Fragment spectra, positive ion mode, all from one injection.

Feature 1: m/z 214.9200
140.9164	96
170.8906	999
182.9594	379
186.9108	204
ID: Likely inorganic or metal-containing ion. A better scan would help confirm this. Eluted at 96 s.

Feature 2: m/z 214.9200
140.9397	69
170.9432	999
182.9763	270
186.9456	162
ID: Likely inorganic or metal-containing ion. A better scan would help confirm this. Eluted at 97 s.

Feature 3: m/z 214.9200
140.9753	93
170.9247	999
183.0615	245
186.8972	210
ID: Likely inorganic or metal-containing ion. Eluted at 98 s.

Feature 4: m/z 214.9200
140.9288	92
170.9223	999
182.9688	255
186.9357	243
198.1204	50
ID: Likely inorganic or metal-containing ion. Eluted at 99 s.

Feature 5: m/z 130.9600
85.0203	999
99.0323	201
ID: Likely inorganic or metal-containing ion. A better scan would help confirm this. Eluted at 99 s.

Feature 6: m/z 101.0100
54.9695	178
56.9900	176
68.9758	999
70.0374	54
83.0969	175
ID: Likely inorganic or metal-containing ion. Eluted at 100 s.

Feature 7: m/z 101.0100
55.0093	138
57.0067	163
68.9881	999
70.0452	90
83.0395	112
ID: Likely inorganic or metal-containing ion. Eluted at 100 s.

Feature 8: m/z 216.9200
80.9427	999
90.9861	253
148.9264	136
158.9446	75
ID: Likely inorganic or metal-containing ion. Eluted at 105 s.

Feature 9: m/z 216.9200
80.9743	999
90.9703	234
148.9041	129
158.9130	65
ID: Likely inorganic or metal-containing ion. Eluted at 105 s.

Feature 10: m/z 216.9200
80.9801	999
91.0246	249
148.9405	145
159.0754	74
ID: Likely inorganic or metal-containing ion. A better scan would help confirm this. Eluted at 107 s.

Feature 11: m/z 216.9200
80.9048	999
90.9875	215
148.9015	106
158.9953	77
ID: Likely inorganic or metal-containing ion. Eluted at 108 s.

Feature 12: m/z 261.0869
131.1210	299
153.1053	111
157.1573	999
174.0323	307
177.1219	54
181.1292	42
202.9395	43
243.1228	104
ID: Composition C8H18N2NaO4S+; not identified further. A better scan would help confirm this. Some main peaks are unassigned, so the spectrum may be mixed. Eluted at 108 s.

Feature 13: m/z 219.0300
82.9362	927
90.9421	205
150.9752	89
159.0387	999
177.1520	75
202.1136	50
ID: Likely inorganic or metal-containing ion. A better scan would help confirm this. Eluted at 109 s.

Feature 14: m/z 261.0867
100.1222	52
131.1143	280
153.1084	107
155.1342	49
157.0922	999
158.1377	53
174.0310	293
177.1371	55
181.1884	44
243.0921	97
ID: Composition C8H18N2NaO4S+; not identified further. A better scan would help confirm this. Some main peaks are unassigned, so the spectrum may be mixed. Eluted at 110 s.

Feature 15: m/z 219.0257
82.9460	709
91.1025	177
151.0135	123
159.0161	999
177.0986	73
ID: Likely inorganic or metal-containing ion. A better scan would help confirm this. Eluted at 110 s.

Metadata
Organism: Homo sapiens
MS platform: LTQ Orbitrap Velos (Thermo Scientific)
This injection: material: maternal plasma
Title: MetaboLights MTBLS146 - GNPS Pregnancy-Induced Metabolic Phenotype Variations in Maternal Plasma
